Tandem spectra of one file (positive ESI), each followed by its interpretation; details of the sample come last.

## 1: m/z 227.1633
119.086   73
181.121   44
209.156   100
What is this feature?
Ion C13H23O3+, likely [M+H]+ of C13H22O3; structure open. Estimated probability 0.76. RT 571 s.
Annotated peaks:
- 181.121 = C11H17O2+ (loss of C2H6O)
- 119.086 = C9H11+ (loss of C4H12O3)
Ranked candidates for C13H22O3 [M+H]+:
- CC12CCC(O)C(C)(C)C13CCC(C2)OO3 0.37
- tridecane-3,7,11-trione, CCC(=O)CCCC(=O)CCCC(=O)CC 0.05
- other 0.58

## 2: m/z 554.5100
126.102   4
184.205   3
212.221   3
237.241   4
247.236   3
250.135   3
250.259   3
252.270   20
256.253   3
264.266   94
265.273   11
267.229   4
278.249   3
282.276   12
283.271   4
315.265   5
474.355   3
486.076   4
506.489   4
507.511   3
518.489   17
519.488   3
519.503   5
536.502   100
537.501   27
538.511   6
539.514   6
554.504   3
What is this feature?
Probably Cer 34:1;O3, C34H67NO4, as [M+H]+. This scan alone may not settle the call. Estimated probability 0.70. RT 574 s.
Annotated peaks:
- 536.502 = C34H66NO3+ (loss of H2O)
- 518.489 = C34H64NO2+ (loss of 2 H2O)
- 264.266 = C18H34N+
- 252.270 = C17H34N+

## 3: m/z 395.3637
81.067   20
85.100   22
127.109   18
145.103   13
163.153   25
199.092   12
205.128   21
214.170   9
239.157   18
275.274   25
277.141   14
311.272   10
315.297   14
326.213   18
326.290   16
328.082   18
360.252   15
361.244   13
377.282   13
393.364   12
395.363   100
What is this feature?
Best ion formula, uncertain: C29H47+. This scan alone may not settle the call. Some main peaks are unassigned, so the spectrum may be mixed. RT 576 s.

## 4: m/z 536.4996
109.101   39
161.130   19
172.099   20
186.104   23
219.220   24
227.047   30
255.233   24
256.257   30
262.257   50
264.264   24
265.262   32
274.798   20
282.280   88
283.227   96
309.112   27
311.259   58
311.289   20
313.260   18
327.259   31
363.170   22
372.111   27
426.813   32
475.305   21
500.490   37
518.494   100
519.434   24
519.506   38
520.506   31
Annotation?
The ion is C34H66NO3+. This scan alone may not settle the call. Some main peaks are unassigned, so the spectrum may be mixed. RT 577 s.

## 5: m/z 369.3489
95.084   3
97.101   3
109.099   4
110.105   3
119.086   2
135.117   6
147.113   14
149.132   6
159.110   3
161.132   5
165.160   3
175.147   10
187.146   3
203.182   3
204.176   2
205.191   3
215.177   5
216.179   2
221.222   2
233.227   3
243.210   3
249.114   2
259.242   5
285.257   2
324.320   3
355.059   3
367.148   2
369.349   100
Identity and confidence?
Best ion formula, uncertain: C27H45+. RT 578 s.

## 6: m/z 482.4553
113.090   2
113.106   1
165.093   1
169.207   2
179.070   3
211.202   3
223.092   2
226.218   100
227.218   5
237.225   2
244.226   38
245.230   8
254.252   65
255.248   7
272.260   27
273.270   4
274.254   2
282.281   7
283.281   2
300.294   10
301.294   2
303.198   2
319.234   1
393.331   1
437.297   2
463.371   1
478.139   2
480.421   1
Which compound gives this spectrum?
Ion C30H60NO3+, likely [M+H]+ of C30H59NO3; structure open. Likely class: Fatty Acyls. This scan alone may not settle the call. Estimated probability 0.89. RT 581 s.
Annotated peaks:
- 272.260 = C16H34NO2+
- 244.226 = C14H30NO2+
- 226.218 = C14H28NO+

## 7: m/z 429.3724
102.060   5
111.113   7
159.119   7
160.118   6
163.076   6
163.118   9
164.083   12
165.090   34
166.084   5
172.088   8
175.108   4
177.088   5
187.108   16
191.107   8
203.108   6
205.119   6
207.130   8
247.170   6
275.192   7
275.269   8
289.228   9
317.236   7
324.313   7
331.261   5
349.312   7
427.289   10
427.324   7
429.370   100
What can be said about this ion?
Best ion formula, uncertain: C29H49O2+. RT 582 s.

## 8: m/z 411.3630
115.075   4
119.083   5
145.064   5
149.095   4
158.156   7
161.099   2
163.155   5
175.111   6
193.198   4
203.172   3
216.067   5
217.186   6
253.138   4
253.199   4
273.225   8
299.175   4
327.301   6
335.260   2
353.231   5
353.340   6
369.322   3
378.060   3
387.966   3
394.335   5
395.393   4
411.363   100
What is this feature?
Best ion formula, uncertain: C29H47O+. This scan alone may not settle the call. RT 582 s.

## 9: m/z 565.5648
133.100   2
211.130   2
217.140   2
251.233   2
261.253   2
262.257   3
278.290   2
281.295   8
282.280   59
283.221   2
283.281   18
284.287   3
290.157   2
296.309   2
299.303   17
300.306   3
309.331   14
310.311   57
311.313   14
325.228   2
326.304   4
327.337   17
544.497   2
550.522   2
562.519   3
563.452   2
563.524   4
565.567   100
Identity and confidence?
[M+H]+ of C36H72N2O2; probably N-[2-(hexadecanoylamino)ethyl]octadecanamide, CCCCCCCCCCCCCCCCCC(=O)NCCNC(=O)CCCCCCCCCCCCCCC or a near isomer. Estimated probability 0.71. RT 584 s.
Annotated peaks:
- 565.567 = C36H73N2O2+ (precursor)
- 327.337 = C20H43N2O+
- 326.304 = C20H40NO2+
- 310.311 = C20H40NO+
- 299.303 = C18H39N2O+
- 282.280 = C18H36NO+
- 281.295 = C18H37N2+
Ranked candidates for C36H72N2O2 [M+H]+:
- N-[2-(hexadecanoylamino)ethyl]octadecanamide, CCCCCCCCCCCCCCCCCC(=O)NCCNC(=O)CCCCCCCCCCCCCCC 0.71
- other 0.29

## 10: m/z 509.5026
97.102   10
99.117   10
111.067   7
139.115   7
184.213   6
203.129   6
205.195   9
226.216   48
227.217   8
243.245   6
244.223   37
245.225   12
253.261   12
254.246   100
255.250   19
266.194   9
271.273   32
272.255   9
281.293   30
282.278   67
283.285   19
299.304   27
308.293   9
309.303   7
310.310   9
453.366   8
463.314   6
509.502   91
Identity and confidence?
Best ion formula, uncertain: C32H65N2O2+. This scan alone may not settle the call. Estimated probability 0.78. RT 584 s.
Annotated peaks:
- 509.502 = C32H65N2O2+ (precursor)
- 310.310 = C20H40NO+ (loss of C12H25NO)
- 308.293 = C20H38NO+
- 299.304 = C18H39N2O+
- 282.278 = C18H36NO+
- 281.293 = C18H37N2+
- 271.273 = C16H35N2O+
- 254.246 = C16H32NO+
- 243.245 = C14H31N2O+
- 226.216 = C14H28NO+
- 205.195 = C15H25+
- 99.117 = C7H15+
- 97.102 = C7H13+
Ranked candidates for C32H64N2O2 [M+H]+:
- N-[2-(tetradecanoylamino)ethyl]hexadecanamide, CCCCCCCCCCCCCCCC(=O)NCCNC(=O)CCCCCCCCCCCCC 0.10
- other 0.90

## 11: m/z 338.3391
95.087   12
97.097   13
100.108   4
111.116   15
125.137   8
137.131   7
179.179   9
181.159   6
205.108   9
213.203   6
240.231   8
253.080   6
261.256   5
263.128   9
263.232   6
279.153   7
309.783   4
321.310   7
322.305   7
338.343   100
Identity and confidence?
The ion is C22H44NO+. This scan alone may not settle the call. RT 585 s.

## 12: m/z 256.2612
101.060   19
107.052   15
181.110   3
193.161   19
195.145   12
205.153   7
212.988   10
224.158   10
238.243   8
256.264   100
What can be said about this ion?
Best ion formula, uncertain: C16H34NO+. This scan alone may not settle the call. RT 586 s.

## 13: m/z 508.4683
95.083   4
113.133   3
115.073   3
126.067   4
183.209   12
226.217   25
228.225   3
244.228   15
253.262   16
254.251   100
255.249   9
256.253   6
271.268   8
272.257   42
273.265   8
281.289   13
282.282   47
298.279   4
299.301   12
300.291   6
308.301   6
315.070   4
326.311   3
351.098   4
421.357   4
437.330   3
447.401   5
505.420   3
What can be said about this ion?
Best ion formula, uncertain: C32H62NO3+. This scan alone may not settle the call. Some main peaks are unassigned, so the spectrum may be mixed. RT 587 s.

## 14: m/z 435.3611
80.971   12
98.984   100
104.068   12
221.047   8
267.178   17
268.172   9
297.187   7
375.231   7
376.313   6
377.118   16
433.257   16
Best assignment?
[M+H]+ of C24H51O4P; best candidate, uncertain: Tris(2-ethylhexyl)phosphate, CCCCC(CC)COP(=O)(OCC(CC)CCCC)OCC(CC)CCCC. Likely class: Organic phosphoric acids and derivatives. Estimated probability 0.61. RT 588 s.
Annotated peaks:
- 98.984 = H4O4P+
Ranked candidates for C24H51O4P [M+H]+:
- Tris(2-ethylhexyl)phosphate, CCCCC(CC)COP(=O)(OCC(CC)CCCC)OCC(CC)CCCC 0.61
- other 0.39

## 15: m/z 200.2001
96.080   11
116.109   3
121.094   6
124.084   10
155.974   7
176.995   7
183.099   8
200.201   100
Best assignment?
Ion C12H26NO+, likely [M+H]+ of C12H25NO; structure open. RT 589 s.

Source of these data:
Organism or sample type: Homo sapiens
Mass spectrometer: maXis
Preparation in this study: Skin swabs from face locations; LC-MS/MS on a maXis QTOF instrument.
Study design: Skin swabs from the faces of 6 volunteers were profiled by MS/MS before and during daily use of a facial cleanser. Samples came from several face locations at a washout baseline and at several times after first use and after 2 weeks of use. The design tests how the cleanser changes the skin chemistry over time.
Material: facial skin swab
Time: day 1, 24 hours after first use
Treatment: Colgate facial cleanser
Data set: Colgate facial cleanser longitudinal study Skin samples
MassIVE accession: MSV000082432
